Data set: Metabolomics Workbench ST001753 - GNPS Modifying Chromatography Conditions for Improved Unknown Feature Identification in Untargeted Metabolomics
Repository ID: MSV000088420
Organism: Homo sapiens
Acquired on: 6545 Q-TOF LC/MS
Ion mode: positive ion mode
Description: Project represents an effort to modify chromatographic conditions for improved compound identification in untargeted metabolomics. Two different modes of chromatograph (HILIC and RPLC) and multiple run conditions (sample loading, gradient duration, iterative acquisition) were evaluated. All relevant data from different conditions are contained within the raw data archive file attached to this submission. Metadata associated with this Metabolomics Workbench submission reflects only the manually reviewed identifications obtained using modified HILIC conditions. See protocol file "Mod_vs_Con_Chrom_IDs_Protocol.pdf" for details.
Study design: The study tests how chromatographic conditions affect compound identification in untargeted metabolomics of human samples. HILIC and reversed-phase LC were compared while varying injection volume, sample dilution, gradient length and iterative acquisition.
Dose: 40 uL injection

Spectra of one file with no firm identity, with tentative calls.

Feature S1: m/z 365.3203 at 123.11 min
strong (>30%): 81.0699 [C6H9+] 365.3196 [precursor]
medium (5-30%): 55.0543 [C4H7+] 69.0689 [C5H9+] 71.0858 [C5H11+] 95.0867 97.1010 [C7H13+] 109.1000 111.1147 131.0857 [C10H11+] 157.1001 [C12H13+] 159.1164 [C12H15+] 171.1163 [C13H15+] 183.1163 [C14H15+] 197.1320 [C15H17+] 199.1465 211.1479 [C16H19+] 213.1638 [C16H21+] 225.1628 [C17H21+] 239.1769 252.1850 253.1944 [C19H25+] 281.2242
weak (<5%): 57.0698 [C4H9+] 93.0699 [C7H9+] 117.0690 [C9H9+] 123.1171 [C9H15+] 129.0697 [C10H9+] 143.0859 [C11H11+] 145.1022 158.1053 185.1320 [C14H17+] 241.1914 251.1839 283.2383 323.2752
Annotation?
Ion C27H41+, likely [M+H-2H2O]+ of C27H44O2; structure open. Confidence 0.80.

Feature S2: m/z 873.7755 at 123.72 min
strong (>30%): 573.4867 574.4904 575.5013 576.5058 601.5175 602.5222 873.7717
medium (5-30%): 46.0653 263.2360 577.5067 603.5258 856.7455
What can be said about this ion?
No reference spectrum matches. Formula: undetermined. Losses from the precursor: NH3 to 856.7455. By mass alone: 46.0653 C2H8N+.

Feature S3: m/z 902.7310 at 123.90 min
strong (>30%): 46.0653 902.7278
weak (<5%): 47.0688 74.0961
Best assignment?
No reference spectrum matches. Formula: undetermined. By mass alone: 74.0961 C4H12N+, 46.0653 C2H8N+.

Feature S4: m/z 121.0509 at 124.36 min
strong (>30%): 94.0399 [C4H4N3+ loss of HCN] 121.0506 [precursor]
medium (5-30%): 67.0293 [C3H3N2+ loss of C2H2N2]
weak (<5%): 52.0184 [C3H2N+ loss of C2H3N3]
Which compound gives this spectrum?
[M+H]+ of C5H4N4, probably Purine, c1ncc2nc[nH]c2n1. Confidence 0.86.
Ranked candidates for C5H4N4 [M+H]+: Purine, c1ncc2nc[nH]c2n1 (0.86) | not listed (0.14)

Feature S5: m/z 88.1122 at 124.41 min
strong (>30%): 41.0392 [C3H5+ loss of C2H9N] 43.0546 [C3H7+ loss of C2H7N] 46.0656 [C2H8N+ loss of C3H6]
medium (5-30%): 44.0502 [C2H6N+ loss of C3H8] 60.0815 [C3H10N+ loss of C2H4] 72.9365 88.1119 [precursor]
What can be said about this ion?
Ion C5H14N+, likely [M+H]+ of C5H13N; structure open. Class: Organonitrogen compounds. Confidence 0.89.
Ranked candidates for C5H13N [M+H]+: N-ethylpropan-1-amine, CCCNCC (0.16) | N,N-dimethylpropan-1-amine, CCCN(C)C (0.08) | N-ethylpropan-2-amine, CCNC(C)C (0.04) | methanidyl-methyl-propan-2-ylazanium, [CH2-][NH+](C)C(C)C (0.03) | not listed (0.69)

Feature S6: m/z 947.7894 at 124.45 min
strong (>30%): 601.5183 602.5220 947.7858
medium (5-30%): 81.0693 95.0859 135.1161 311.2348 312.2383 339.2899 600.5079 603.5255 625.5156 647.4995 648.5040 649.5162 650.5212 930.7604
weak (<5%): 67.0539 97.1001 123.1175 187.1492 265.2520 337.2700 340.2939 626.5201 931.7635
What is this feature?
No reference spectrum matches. Formula: undetermined. Losses from the precursor: NH3 to 930.7604. By mass alone: 135.1161 C10H15+, 95.0859 C7H11+, 81.0693 C6H9+.

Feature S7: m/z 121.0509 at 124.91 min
strong (>30%): 94.0401 [C4H4N3+ loss of HCN] 121.0506 [precursor]
medium (5-30%): 52.0185 [C3H2N+ loss of C2H3N3] 67.0294 [C3H3N2+ loss of C2H2N2]
Which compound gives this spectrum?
[M+H]+ of C5H4N4, probably Purine, c1ncc2nc[nH]c2n1. Confidence 0.86.
Ranked candidates for C5H4N4 [M+H]+: Purine, c1ncc2nc[nH]c2n1 (0.86) | not listed (0.14)

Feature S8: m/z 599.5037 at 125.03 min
strong (>30%): 599.5046 [precursor]
medium (5-30%): 81.0691 [C6H9+] 95.0848 [C7H11+] 263.2375 [C18H31O+]
weak (<5%): 67.0546 [C5H7+] 69.0704 [C5H9+] 83.0854 [C6H11+] 93.0695 [C7H9+] 97.1013 [C7H13+] 99.0796 [C6H11O+] 105.0695 [C8H9+] 107.0860 [C8H11+] 109.1010 [C8H13+] 111.1154 121.1008 [C9H13+] 123.1175 [C9H15+] 131.0843 132.0868 135.1165 [C10H15+] 139.1091 147.1153 149.1331 [C11H17+] 163.1485 [C12H19+] 168.1392 177.1658 179.1799 [C13H23+] 202.2111 217.1904 243.2085 245.2266 [C18H29+] 319.2630 [C21H35O2+] 339.2836 341.2454 409.3461 [C29H45O+] 525.4592 543.4772 [C36H63O3+ loss of C3H4O]
Which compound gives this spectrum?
Tentative composition C39H67O4+. Confidence 0.84.

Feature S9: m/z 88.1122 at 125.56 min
strong (>30%): 41.0390 [C3H5+ loss of C2H9N] 43.0544 [C3H7+ loss of C2H7N] 46.0654 [C2H8N+ loss of C3H6]
medium (5-30%): 44.0497 [C2H6N+ loss of C3H8] 55.9344 55.9562 58.0653 [C3H8N+ loss of C2H6] 60.0811 [C3H10N+ loss of C2H4] 88.1116 [precursor]
What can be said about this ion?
Ion C5H14N+, likely [M+H]+ of C5H13N; structure open. Confidence 0.89.
Ranked candidates for C5H13N [M+H]+: N-ethylpropan-1-amine, CCCNCC (0.16) | N,N-dimethylpropan-1-amine, CCCN(C)C (0.08) | N-ethylpropan-2-amine, CCNC(C)C (0.04) | methanidyl-methyl-propan-2-ylazanium, [CH2-][NH+](C)C(C)C (0.03) | not listed (0.69)

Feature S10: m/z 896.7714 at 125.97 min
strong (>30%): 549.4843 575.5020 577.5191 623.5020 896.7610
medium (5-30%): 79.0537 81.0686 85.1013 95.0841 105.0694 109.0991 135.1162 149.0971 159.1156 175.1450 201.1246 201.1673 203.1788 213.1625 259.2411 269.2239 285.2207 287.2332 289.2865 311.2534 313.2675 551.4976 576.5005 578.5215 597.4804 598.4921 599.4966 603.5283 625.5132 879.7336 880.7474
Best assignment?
The ion is C57H102NO6+.

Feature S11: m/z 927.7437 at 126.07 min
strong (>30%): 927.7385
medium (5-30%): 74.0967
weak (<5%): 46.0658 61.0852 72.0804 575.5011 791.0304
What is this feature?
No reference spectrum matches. Formula: undetermined. By mass alone: 74.0967 C4H12N+, 72.0804 C4H10N+.

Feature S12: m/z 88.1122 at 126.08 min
strong (>30%): 41.0389 [C3H5+ loss of C2H9N] 43.0545 [C3H7+ loss of C2H7N] 46.0653 [C2H8N+ loss of C3H6]
medium (5-30%): 44.0498 [C2H6N+ loss of C3H8] 55.9341 58.0662 60.0809 [C3H10N+ loss of C2H4] 88.1123 [precursor]
Identity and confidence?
Ion C5H14N+, likely [M+H]+ of C5H13N; structure open. Class: Organonitrogen compounds. Confidence 0.89.
Ranked candidates for C5H13N [M+H]+: N-ethylpropan-1-amine, CCCNCC (0.16) | N,N-dimethylpropan-1-amine, CCCN(C)C (0.08) | N-ethylpropan-2-amine, CCNC(C)C (0.04) | methanidyl-methyl-propan-2-ylazanium, [CH2-][NH+](C)C(C)C (0.03) | not listed (0.69)

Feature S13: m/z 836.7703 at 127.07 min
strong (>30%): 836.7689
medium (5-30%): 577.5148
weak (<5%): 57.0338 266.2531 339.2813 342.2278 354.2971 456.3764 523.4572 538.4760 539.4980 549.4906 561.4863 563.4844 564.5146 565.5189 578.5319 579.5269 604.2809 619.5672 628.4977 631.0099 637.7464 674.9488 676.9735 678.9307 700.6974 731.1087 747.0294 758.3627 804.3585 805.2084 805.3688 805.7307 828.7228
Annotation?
Tentative composition C52H102NO6+.

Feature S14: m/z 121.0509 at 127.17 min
strong (>30%): 94.0399 [C4H4N3+ loss of HCN] 121.0507 [precursor]
medium (5-30%): 67.0292 [C3H3N2+ loss of C2H2N2]
weak (<5%): 52.0185 [C3H2N+ loss of C2H3N3]
Which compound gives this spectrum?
[M+H]+ of C5H4N4, probably Purine, c1ncc2nc[nH]c2n1. Confidence 0.86.
Ranked candidates for C5H4N4 [M+H]+: Purine, c1ncc2nc[nH]c2n1 (0.86) | not listed (0.14)

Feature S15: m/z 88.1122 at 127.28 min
strong (>30%): 41.0388 [C3H5+ loss of C2H9N] 43.0546 [C3H7+ loss of C2H7N] 46.0655 [C2H8N+ loss of C3H6]
medium (5-30%): 44.0496 [C2H6N+ loss of C3H8]
weak (<5%): 59.9304
What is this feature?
Ion C5H14N+, likely [M+H]+ of C5H13N; structure open. Class: Organonitrogen compounds. Confidence 0.89.
Ranked candidates for C5H13N [M+H]+: N-ethylpropan-1-amine, CCCNCC (0.16) | N,N-dimethylpropan-1-amine, CCCN(C)C (0.08) | N-ethylpropan-2-amine, CCNC(C)C (0.04) | methanidyl-methyl-propan-2-ylazanium, [CH2-][NH+](C)C(C)C (0.03) | not listed (0.69)
